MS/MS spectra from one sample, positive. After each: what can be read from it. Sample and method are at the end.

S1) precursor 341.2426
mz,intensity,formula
341.2446,21,C18H33N2O4+ (precursor)
339.1079,18,
324.2357,9,
323.2324,43,C18H31N2O3+ (H2O lost)
305.2235,26,
238.1802,9,C14H24NO2+ (C4H9NO2 lost)
220.1680,53,C14H22NO+ (C4H11NO3 lost)
182.1189,9,
163.0750,100,C10H11O2+ (C8H22N2O2 lost)
105.0316,15,
Assignment: Composition C18H33N2O4+; not identified further. This scan alone may not settle the call. Elutes at 125 s.

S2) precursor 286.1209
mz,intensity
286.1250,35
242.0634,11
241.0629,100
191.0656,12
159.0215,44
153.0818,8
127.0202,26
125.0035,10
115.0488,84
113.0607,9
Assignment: Neutral losses: C2H7N to 241.0629. No confident formula. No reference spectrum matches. Elutes at 53 s.

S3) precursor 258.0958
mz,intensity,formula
258.0948,14,C11H16NO6+ (precursor)
215.0890,23,
197.0796,16,C10H13O4+ (CH3NO2 lost)
180.0712,11,
179.0674,50,
167.0715,12,
151.0743,23,C9H11O2+ (C2H5NO4 lost)
141.0554,12,
139.0370,22,
118.0487,100,C4H8NO3+ (C7H8O3 lost)
Assignment: C11H16NO6+; most likely C11H15NO6 as [M+H]+. No structure assigned. This scan alone may not settle the call. Elutes at 87 s.
Structure candidates for C11H15NO6 [M+H]+, most likely first: [2-hydroxy-3-(4-hydroxy-2-methoxyphenoxy)propyl] carbamate, COc1cc(O)ccc1OCC(O)COC(N)=O (26%); COc1c(O)cccc1OCC(O)COC(N)=O (in silico) (4%); something else (70%)

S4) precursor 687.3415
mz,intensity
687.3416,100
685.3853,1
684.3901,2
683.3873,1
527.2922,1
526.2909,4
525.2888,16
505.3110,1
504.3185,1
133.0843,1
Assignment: C28H56NaO17+; most likely C28H56O17 as [M+Na]+. No structure assigned. Class: Organooxygen compounds. Another ion of the same compound would help confirm this. Elutes at 150 s.

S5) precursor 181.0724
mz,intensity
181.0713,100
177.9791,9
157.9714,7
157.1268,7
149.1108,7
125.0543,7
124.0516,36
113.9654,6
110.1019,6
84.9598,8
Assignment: Tentative composition C7H9N4O2+. This scan alone may not settle the call. Elutes at 52 s.

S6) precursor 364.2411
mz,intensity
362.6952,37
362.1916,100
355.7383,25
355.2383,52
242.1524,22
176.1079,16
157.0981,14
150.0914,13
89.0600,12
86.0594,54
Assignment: Small ions: 150.0914 C9H12NO+, 89.0600 C4H9O2+, 86.0594 C4H8NO+. No confident formula. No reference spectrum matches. Elutes at 179 s.

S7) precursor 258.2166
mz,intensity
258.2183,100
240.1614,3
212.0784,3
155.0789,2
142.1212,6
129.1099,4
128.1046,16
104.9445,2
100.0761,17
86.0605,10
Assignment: Small ions: 100.0761 C5H10NO+, 86.0605 C4H8NO+. No confident formula. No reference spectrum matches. Elutes at 35 s.

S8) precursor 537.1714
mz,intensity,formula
365.1319,2,
339.1083,2,
337.1025,11,
305.1437,2,
281.0815,17,
281.0389,3,
280.0769,100,C11H15NNaO6+
279.0782,2,
225.1031,3,
223.1365,2,
Assignment: Tentative composition C22H30N2NaO12+. Another ion of the same compound would help confirm this. Elutes at 88 s.

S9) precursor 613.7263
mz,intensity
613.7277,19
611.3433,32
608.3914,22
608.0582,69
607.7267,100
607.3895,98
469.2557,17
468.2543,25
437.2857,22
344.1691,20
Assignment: No confident formula. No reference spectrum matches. Elutes at 201 s.

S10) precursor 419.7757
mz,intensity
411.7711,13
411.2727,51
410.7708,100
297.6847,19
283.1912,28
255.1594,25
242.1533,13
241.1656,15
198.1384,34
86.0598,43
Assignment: Small ions: 86.0598 C4H8NO+. No confident formula. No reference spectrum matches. Elutes at 180 s.

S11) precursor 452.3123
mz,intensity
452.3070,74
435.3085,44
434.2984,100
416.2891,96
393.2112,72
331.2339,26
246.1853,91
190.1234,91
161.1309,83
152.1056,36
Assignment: Neutral losses: 2 H2O to 416.2891. No confident formula. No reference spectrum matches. Elutes at 152 s.

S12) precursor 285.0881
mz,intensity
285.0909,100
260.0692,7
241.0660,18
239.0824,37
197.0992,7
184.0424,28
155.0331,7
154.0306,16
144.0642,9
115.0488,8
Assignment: Neutral losses: CH2O2 to 239.0824. Small ions: 144.0642 C6H10NO3+. No confident formula. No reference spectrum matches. Elutes at 36 s.

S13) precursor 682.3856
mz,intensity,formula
682.3856,100,C28H60NO17+ (precursor)
525.2889,40,
504.3050,24,
503.3072,94,C25H45NO9+•
366.1372,24,
365.1361,65,C22H21O5+
337.1046,25,C20H17O5+
177.1122,28,C8H17O4+
133.0850,37,C6H13O3+
89.0600,31,C4H9O2+
Assignment: Composition C28H60NO17+; not identified further. Class: Organooxygen compounds. This scan alone may not settle the call. Elutes at 151 s.

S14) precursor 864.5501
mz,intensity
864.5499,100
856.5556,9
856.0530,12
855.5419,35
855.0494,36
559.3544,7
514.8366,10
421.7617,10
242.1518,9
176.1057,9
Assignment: No confident formula. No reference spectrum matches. Elutes at 197 s.

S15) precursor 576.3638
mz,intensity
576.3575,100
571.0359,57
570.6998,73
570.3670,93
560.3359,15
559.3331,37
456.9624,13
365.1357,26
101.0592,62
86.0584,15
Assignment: No confident formula. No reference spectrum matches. Elutes at 198 s.

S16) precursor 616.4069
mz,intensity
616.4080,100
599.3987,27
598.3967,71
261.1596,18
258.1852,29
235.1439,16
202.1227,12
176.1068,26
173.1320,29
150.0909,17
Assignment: Neutral losses: H2O to 598.3967. Small ions: 173.1320 C13H17+, 150.0909 C9H12NO+. Formula candidates: C36H55N3NaO4+ 0.09; C38H54N3O4+ 0.09. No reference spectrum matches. Elutes at 166 s.

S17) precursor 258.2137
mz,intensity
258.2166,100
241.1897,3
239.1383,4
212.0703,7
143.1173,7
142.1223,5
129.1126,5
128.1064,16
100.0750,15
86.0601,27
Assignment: No confident formula. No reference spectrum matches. Elutes at 38 s.

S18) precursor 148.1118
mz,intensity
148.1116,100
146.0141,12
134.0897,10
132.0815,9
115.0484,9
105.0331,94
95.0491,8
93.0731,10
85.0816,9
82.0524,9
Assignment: Tentative composition C10H14N+. Elutes at 54 s.

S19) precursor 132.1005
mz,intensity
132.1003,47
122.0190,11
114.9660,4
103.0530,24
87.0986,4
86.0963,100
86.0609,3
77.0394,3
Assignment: Small ions: 86.0963 C5H12N+. No confident formula. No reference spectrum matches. Elutes at 32 s.

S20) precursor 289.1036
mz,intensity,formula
289.1031,19,C12H21N2O2S2+ (precursor)
287.2537,4,
287.1933,3,
287.1145,4,
151.9984,13,
151.0070,10,
150.0035,100,C4H8NOS2+ (C8H13NO lost)
137.0288,3,
120.0561,3,
118.0310,10,C4H8NOS+ (C8H13NOS lost)
Assignment: Tentative composition C12H21N2O2S2+. Elutes at 118 s.
Structure candidates for C12H20N2O2S2 [M+H]+, most likely first: Methitural, CCCC(C)C1(CCSC)C(=O)NC(=S)NC1=O (30%); something else (70%)

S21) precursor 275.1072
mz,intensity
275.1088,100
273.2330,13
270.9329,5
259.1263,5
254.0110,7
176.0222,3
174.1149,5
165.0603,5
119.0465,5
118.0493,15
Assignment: Small ions: 118.0493 C4H8NO3+. No confident formula. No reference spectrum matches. Elutes at 67 s.

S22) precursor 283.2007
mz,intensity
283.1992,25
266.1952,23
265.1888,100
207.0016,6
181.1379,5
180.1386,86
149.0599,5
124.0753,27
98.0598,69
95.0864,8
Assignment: Neutral losses: H2O to 265.1888. Small ions: 124.0753 C7H10NO+, 98.0598 C5H8NO+. No confident formula. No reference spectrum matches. Elutes at 142 s.

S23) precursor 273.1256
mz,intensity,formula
273.1243,41,C12H21N2O3S+ (precursor)
229.0692,6,
228.0701,41,
204.0813,4,
186.1372,5,
127.0215,7,C6H7OS+ (C6H14N2O2 lost)
116.0674,5,
105.0372,5,C4H9OS+ (C8H12N2O2 lost)
102.0542,100,C4H8NO2+ (C8H13NOS lost)
74.9302,4,
Assignment: C12H21N2O3S+; most likely C12H20N2O3S as [M+H]+. No structure assigned. This scan alone may not settle the call. Elutes at 38 s.
Structure candidates for C12H20N2O3S [M+H]+, most likely first: CN(C)Cc1ccc(CSCCNC(=O)CO)o1 (33%); something else (67%)

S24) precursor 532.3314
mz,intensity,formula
532.3328,51,C23H50NO12+ (precursor)
521.8397,48,
516.3269,13,
515.3032,51,C23H47O12+ (NH3 lost)
351.7363,17,
323.7032,16,
309.2010,14,
133.0838,16,
101.0589,100,C5H9O2+
86.0596,14,
Assignment: C23H50NO12+; most likely C23H46O12 as [M+NH4]+. No structure assigned. This scan alone may not settle the call. Elutes at 195 s.
Structure candidates for C23H46O12 [M+NH4]+, most likely first: OCCOCCOCCOCCOCCOCCOCCOCCOCCOCCOCC1CO1 (13%); CCC(=O)OCCOCCOCCOCCOCCOCCOCCOCCOCCOCCO (in silico) (10%); CCOC(=O)CCOCCOCCOCCOCCOCCOCCOCCOCCOCCO (4%); something else (73%)

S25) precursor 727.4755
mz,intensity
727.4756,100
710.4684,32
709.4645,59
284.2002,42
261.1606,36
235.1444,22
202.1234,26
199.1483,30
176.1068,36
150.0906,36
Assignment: Neutral losses: H2O to 709.4645. No confident formula. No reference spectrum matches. Elutes at 172 s.

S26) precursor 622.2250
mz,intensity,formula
558.0149,4,
367.1523,6,C22H23O5+
366.1403,19,
365.1344,49,C20H22NaO5+
337.1059,9,C20H17O5+
283.1584,4,
281.0851,12,C10H17O9+
280.0782,100,C11H15NNaO6+
280.0258,6,C6H11NNaO10+
180.1072,4,
Assignment: Tentative composition C31H37NNaO11+. Elutes at 93 s.

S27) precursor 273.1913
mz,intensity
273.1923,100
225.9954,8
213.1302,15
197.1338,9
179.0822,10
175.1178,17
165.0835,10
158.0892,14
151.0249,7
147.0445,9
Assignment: No confident formula. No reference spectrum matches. Elutes at 120 s.

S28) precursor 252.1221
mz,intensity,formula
252.1236,9,C13H18NO4+ (precursor)
236.0404,7,
234.1127,8,C13H16NO3+ (H2O lost)
210.1187,7,
206.1171,16,C12H16NO2+ (CH2O2 lost)
182.0819,53,
177.0226,8,
165.0540,13,C9H9O3+ (C4H9NO lost)
136.0758,100,C8H10NO+ (C5H8O3 lost)
123.0420,19,
Assignment: C13H18NO4+; most likely C13H17NO4 as [M+H]+. No structure assigned. Class: Carboxylic acids and derivatives. Elutes at 143 s.
Structure candidates for C13H17NO4 [M+H]+, most likely first: Tyr-C4:0, CCCC(=O)NC(Cc1ccc(O)cc1)C(=O)O (34%); CC(C)C(=O)NC(Cc1ccc(O)cc1)C(=O)O (11%); something else (55%)

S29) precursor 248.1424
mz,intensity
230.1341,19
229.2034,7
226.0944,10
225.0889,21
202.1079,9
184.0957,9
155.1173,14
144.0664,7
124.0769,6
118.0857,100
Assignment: Small ions: 155.1173 C8H15N2O+, 118.0857 C5H12NO2+. No confident formula. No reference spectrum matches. Elutes at 144 s.

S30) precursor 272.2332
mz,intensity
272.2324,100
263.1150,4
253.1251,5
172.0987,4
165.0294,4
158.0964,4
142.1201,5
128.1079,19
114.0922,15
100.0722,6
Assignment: No confident formula. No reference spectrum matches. Elutes at 63 s.

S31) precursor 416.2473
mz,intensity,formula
416.2478,100,C17H38NO10+ (precursor)
371.2303,11,
216.1220,13,C10H18NO4+
202.1091,21,
177.1104,30,
134.0892,8,
133.0851,66,C6H13O3+
123.1167,10,C9H15+
103.0391,13,C4H7O3+
89.0591,38,C4H9O2+
Assignment: Tentative composition C17H38NO10+. Elutes at 144 s.

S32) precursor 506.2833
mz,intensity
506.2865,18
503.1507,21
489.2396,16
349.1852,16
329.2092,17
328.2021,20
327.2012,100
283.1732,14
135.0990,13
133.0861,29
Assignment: Small ions: 133.0861 C6H13O3+. No confident formula. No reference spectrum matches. Elutes at 122 s.

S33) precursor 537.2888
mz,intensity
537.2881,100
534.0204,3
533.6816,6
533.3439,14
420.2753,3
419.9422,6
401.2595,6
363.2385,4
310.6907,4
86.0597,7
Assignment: Tentative composition C23H46NaO12+. Another ion of the same compound would help confirm this. Elutes at 195 s.

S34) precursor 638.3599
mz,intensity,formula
638.3589,53,C26H56NO16+ (precursor)
481.2594,14,
471.1815,9,
469.1757,35,C15H33O16+ (C11H23N lost)
460.2847,9,
459.2794,56,C20H43O11+ (C6H13NO5 lost)
227.1031,100,
177.1129,10,
133.0862,37,C6H13O3+
89.0588,16,C4H9O2+
Assignment: C26H56NO16+; most likely C26H52O16 as [M+NH4]+. No structure assigned. Another ion of the same compound would help confirm this. Elutes at 145 s.

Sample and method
Organism: Homo sapiens
Acquired on: maXis
Sample metadata: material: feces
Data set: Danone fermentation study
